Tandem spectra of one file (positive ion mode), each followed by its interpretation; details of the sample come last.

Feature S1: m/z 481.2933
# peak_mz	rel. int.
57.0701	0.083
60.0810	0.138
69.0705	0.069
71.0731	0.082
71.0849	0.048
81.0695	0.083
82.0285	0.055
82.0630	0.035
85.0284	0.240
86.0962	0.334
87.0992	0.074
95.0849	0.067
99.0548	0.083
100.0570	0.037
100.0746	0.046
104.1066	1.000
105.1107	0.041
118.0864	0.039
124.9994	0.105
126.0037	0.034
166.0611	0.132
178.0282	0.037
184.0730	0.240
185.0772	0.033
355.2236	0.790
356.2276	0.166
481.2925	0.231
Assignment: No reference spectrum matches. No confident formula. Low-mass fragments fit 104.1066 C5H14NO+, 99.0548 C4H7N2O+, 95.0849 C7H11+, 86.0962 C5H12N+, 85.0284 C4H5O2+, 82.0285 C4H4NO+, 81.0695 C6H9+, 69.0705 C5H9+, 60.0810 C3H10N+, 57.0701 C4H9+. Possible markers: 104.1066 (choline), 85.0284 (the acylcarnitine marker). Eluted at 6.3 min.

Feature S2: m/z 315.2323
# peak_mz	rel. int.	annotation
53.0388	0.069	C4H5+
55.0539	0.487	C4H7+
57.0701	0.371	C4H9+
67.0551	0.092	C5H7+
68.0570	0.079
68.9961	0.051	C3HO2+
69.0332	0.102	C4H5O+
69.0701	1.000	C5H9+
70.0729	0.071
71.0861	0.094	C5H11+
79.0538	0.318	C6H7+
81.0698	0.177	C6H9+
83.0860	0.384	C6H11+
91.0537	0.210	C7H7+
93.0695	0.200	C7H9+
95.0851	0.089	C7H11+
105.0696	0.212	C8H9+
107.0849	0.419	C8H11+
117.0687	0.173
119.0856	0.084	C9H11+
121.1006	0.095	C9H13+
128.0618	0.093
129.0700	0.156	C10H9+
131.0836	0.069
133.1004	0.107	C10H13+
135.0444	0.058	C8H7O2+
143.0481	0.052	C10H7O+
143.0850	0.206	C11H11+
153.0698	0.064	C12H9+
156.0914	0.052
158.1028	0.064
159.1162	0.049	C12H15+
161.0582	0.051
167.0860	0.053	C13H11+
173.0599	0.064	C11H9O2+
187.1123	0.053	C13H15O+
Assignment: The ion is C21H31O2+. This scan alone may not settle the call. Eluted at 6.3 min.

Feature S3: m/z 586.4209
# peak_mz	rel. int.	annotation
56.0570	0.034
57.0702	0.048	C4H9+
58.0281	0.037
58.0651	0.051	C3H8N+
60.0812	0.194	C3H10N+
67.0548	0.034
69.0687	0.038
71.0482	0.031
71.0727	0.101
71.0852	0.099	C5H11+
72.0923	0.039
79.0527	0.031
81.0689	0.120	C6H9+
86.0962	0.502	C5H12N+
87.0992	0.035
95.0848	0.048	C7H11+
100.0739	0.044
104.1063	1.000	C5H14NO+
105.1098	0.048
106.1112	0.055
109.1010	0.048	C8H13+
120.9658	0.031
124.1109	0.036
125.0673	0.031
134.0242	0.038
138.0238	0.031
146.0580	0.030
146.9810	0.085	C2H5NaO4P+
Assignment: A weak lead: LPC O-22:1, C30H62NO6P, [M+Na]+. Eluted at 6.5 min.

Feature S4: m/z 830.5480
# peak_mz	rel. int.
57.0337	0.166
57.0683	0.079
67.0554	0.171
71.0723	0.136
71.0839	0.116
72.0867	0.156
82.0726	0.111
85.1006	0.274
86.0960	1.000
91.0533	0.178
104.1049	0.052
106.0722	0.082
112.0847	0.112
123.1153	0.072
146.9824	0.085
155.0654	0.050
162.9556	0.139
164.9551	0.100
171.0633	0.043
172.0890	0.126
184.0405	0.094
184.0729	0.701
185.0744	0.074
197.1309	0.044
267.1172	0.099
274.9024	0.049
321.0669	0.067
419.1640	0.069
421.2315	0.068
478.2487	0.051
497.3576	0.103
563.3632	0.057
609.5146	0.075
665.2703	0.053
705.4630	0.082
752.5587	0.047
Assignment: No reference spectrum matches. No confident formula. Low-mass fragments fit 91.0533 C7H7+, 86.0960 C5H12N+, 85.1006 C6H13+, 57.0337 C3H5O+. Possible markers: 91.0533 (benzyl or tropylium). Eluted at 6.6 min.

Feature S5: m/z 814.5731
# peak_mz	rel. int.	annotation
57.0698	0.014	C4H9+
85.1012	0.009
86.0965	0.039	C5H12N+
89.0399	0.007
146.9816	0.022	C2H5NaO4P+
184.0733	0.018
609.5229	0.013
631.5046	0.050
632.5089	0.016
755.4978	0.237	C43H73NaO7P+ (C3H9N lost)
756.5013	0.146	C43H74NaO7P+•
757.5032	0.019
814.5730	1.000	C46H82NNaO7P+ (precursor)
Assignment: Likely the lipid PC O-38:6 (C46H82NO7P, [M+Na]+). Eluted at 6.9 min.

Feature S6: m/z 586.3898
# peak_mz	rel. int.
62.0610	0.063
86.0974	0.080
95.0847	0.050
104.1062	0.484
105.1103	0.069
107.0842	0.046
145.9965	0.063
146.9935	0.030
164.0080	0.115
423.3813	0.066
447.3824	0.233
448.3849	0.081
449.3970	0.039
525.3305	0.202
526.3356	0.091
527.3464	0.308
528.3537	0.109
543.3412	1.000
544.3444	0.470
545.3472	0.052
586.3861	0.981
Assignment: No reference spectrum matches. No confident formula. Low-mass fragments fit 104.1062 C5H14NO+, 95.0847 C7H11+. Possible markers: 104.1062 (choline). Eluted at 7.1 min.

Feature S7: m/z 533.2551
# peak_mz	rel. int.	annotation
55.0541	0.088	C4H7+
70.0662	0.072
73.0284	0.036
83.0858	0.062	C6H11+
103.0369	0.033
111.0535	0.032
184.0739	0.033
195.1039	0.045
271.1652	0.033
430.2139	0.066
442.2107	0.036
456.2278	0.063	C28H30N3O3+ (C5H3N lost)
457.2064	0.032
457.2253	0.036
459.2517	0.069	C31H31N4+ (C2H2O3 lost)
461.2370	0.033
471.2528	0.083	C32H31N4+ (CH2O3 lost)
472.2194	0.055
473.2291	0.033
474.2330	0.047
475.2019	0.032
485.1977	0.055	C31H25N4O2+ (C2H8O lost)
486.2042	0.056
487.2091	0.068
487.2466	0.115	C32H31N4O+ (CH2O2 lost)
488.2457	0.050
494.4041	0.035
500.2192	0.163	C32H28N4O2+•
501.2264	0.150	C32H29N4O2+ (CH4O lost)
502.2291	0.035
505.2604	0.122	C32H33N4O2+ (CO lost)
506.2605	0.046
515.2438	1.000	C33H31N4O2+ (H2O lost)
516.2477	0.537
517.2568	0.087
533.2497	0.070	C33H33N4O3+ (precursor)
Assignment: Likely formula C33H32N4O3 ([M+H]+, ion C33H33N4O3+). This scan alone may not settle the call. Eluted at 7.3 min.

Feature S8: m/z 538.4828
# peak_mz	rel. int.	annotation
57.0337	0.017	C3H5O+
58.0728	0.016
60.0811	0.187	C3H10N+
62.0607	0.025	C2H8NO+
71.0864	0.028
85.0285	0.303	C4H5O2+
97.1006	0.030	C7H13+
100.0843	0.020
104.1061	0.178	C5H14NO+
105.1119	0.034
111.1158	0.022	C8H15+
129.0777	0.020
142.0859	0.028	C7H12NO2+
144.0987	0.016
148.1190	0.019
154.0874	0.060
157.1135	0.017
184.0700	0.086
188.0887	0.037
204.1793	0.020
238.0578	0.017
255.1580	0.027	C14H23O4+
285.2780	0.017	C18H37O2+
298.3128	0.020
307.1778	0.031
327.2055	0.019
328.2519	0.023
339.2509	0.025	C20H35O4+
377.3773	0.018	C26H49O+
397.3138	0.020
409.3275	0.021
480.4079	0.026
495.4688	0.020
506.4407	0.024
507.4081	0.035
538.4832	1.000	C33H64NO4+ (precursor)
Assignment: Best ion formula, uncertain: C33H64NO4+. Eluted at 7.3 min.

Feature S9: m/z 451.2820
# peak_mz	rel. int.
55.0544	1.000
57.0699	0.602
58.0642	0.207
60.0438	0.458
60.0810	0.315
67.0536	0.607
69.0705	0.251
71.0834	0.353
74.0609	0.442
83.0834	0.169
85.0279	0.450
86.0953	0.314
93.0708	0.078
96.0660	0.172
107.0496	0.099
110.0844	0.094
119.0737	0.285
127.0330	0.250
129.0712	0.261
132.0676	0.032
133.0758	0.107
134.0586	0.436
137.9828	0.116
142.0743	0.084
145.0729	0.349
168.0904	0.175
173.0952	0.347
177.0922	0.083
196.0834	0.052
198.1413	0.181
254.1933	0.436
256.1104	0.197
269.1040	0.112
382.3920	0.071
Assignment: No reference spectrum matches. No confident formula. Low-mass fragments fit 133.0758 C8H9N2+, 107.0496 C7H7O+, 85.0279 C4H5O2+, 69.0705 C5H9+, 67.0536 C5H7+, 60.0810 C3H10N+, 60.0438 C2H6NO+, 58.0642 C3H8N+, 57.0699 C4H9+, 55.0544 C4H7+. Possible markers: 85.0279 (the acylcarnitine marker). Eluted at 7.3 min.

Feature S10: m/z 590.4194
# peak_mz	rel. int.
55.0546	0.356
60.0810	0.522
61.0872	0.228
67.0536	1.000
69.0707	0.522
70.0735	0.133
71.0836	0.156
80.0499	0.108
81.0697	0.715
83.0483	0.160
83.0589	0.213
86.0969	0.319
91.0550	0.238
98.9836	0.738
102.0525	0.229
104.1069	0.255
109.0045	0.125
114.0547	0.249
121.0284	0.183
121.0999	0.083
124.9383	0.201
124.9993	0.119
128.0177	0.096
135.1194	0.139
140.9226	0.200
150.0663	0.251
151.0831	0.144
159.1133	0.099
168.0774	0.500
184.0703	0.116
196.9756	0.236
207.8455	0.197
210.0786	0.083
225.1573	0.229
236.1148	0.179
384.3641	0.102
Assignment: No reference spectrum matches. No confident formula. Low-mass fragments fit 114.0547 C5H8NO2+, 104.1069 C5H14NO+, 91.0550 C7H7+, 86.0969 C5H12N+, 81.0697 C6H9+, 80.0499 C5H6N+, 67.0536 C5H7+, 60.0810 C3H10N+, 55.0546 C4H7+. Possible markers: 104.1069 (choline), 91.0550 (benzyl or tropylium), 86.0969 (leucine or isoleucine immonium). Eluted at 7.5 min.

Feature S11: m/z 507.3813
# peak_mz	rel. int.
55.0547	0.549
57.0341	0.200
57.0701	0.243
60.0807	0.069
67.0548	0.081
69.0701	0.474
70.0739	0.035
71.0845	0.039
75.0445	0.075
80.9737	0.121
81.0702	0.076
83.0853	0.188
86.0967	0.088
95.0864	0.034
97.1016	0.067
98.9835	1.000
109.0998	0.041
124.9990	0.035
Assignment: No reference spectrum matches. Formula candidates: C27H56O6P+ 0.63. The first would be C27H55O6P as [M+H]+. Assuming C27H56O6P+: fragments: 98.9835 H4O4P+, 97.1016 C7H13+, 83.0853 C6H11+, 81.0702 C6H9+, 80.9737 H2O3P+, 75.0445 C3H7O2+, 69.0701 C5H9+, 67.0548 C5H7+, 57.0701 C4H9+, 57.0341 C3H5O+, 55.0547 C4H7+. Eluted at 7.6 min.

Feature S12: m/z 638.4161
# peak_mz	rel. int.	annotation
120.9656	0.142
145.9965	0.021
164.0079	0.542	C2H8NNaO4P+
383.3717	0.019
475.4130	0.054
476.4144	0.024
497.3977	0.055
498.3966	0.039
515.4031	0.025
595.3727	0.612	C31H57NaO7P+ (C2H5N lost)
596.3766	0.173
597.3787	0.043
638.4154	1.000	C33H62NNaO7P+ (precursor)
Assignment: Likely formula C33H62NO7P ([M+Na]+, ion C33H62NNaO7P+). Eluted at 8.0 min.

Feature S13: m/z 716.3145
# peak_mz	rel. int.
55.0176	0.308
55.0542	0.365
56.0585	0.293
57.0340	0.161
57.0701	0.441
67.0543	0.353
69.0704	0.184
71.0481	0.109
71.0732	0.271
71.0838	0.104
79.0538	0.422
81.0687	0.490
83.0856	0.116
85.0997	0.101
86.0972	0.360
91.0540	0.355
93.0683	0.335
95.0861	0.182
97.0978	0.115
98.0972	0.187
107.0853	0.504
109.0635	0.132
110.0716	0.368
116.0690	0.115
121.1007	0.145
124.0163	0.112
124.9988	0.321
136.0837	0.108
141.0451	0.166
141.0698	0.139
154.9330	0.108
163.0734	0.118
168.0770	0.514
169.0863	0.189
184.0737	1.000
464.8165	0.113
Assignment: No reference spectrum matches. Formula candidates: C33H50NO16+ 0.14. Low-mass fragments fit 169.0863 C9H13O3+, 141.0698 C11H9+, 121.1007 C9H13+, 107.0853 C8H11+, 95.0861 C7H11+, 91.0540 C7H7+, 83.0856 C6H11+, 79.0538 C6H7+, 69.0704 C5H9+, 67.0543 C5H7+, 57.0701 C4H9+, 57.0340 C3H5O+, 55.0542 C4H7+, 55.0176 C3H3O+. Possible markers: 91.0540 (benzyl or tropylium). Eluted at 8.5 min.

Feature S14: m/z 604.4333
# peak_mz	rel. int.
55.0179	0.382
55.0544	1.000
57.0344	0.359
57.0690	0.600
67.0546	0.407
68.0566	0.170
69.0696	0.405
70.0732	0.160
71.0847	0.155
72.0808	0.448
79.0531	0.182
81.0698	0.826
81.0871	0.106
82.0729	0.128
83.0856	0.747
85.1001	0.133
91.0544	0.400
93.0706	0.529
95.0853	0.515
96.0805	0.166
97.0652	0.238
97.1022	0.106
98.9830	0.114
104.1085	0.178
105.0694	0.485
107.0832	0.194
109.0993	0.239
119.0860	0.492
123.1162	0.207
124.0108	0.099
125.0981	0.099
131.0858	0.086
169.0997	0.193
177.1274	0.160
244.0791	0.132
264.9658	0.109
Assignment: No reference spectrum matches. No confident formula. Low-mass fragments fit 131.0858 C10H11+, 123.1162 C9H15+, 119.0860 C9H11+, 105.0694 C8H9+, 97.0652 C6H9O+, 96.0805 C6H10N+, 95.0853 C7H11+, 93.0706 C7H9+, 91.0544 C7H7+, 83.0856 C6H11+, 81.0698 C6H9+, 72.0808 C4H10N+, 71.0847 C5H11+, 69.0696 C5H9+, 67.0546 C5H7+, 57.0690 C4H9+, 55.0544 C4H7+, 55.0179 C3H3O+. Possible markers: 91.0544 (benzyl or tropylium). Eluted at 8.6 min.

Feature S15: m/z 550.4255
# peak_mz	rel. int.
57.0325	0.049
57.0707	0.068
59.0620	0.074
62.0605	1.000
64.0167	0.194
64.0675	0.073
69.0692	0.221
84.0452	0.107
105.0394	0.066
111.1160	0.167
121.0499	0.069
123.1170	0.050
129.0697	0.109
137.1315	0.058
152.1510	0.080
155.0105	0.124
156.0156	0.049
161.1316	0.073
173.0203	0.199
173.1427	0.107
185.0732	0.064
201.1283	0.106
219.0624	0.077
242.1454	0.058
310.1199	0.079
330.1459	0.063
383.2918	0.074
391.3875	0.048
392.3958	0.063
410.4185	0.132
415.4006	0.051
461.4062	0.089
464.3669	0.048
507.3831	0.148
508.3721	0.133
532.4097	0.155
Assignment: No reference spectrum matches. Formula candidates: C29H61NO6P+ 0.09. Low-mass fragments fit 161.1316 C12H17+, 137.1315 C10H17+, 129.0697 C10H9+, 123.1170 C9H15+, 111.1160 C8H15+, 69.0692 C5H9+, 62.0605 C2H8NO+, 57.0707 C4H9+. Eluted at 8.6 min.

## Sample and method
Organism or sample type: Tunicata
Acquired on: 6545 Q-TOF LC/MS
Preparation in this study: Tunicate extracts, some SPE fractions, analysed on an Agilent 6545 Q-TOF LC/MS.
Method: Agilent 6545 Q-TOF LC/MS
Material: tunicate
Dataset: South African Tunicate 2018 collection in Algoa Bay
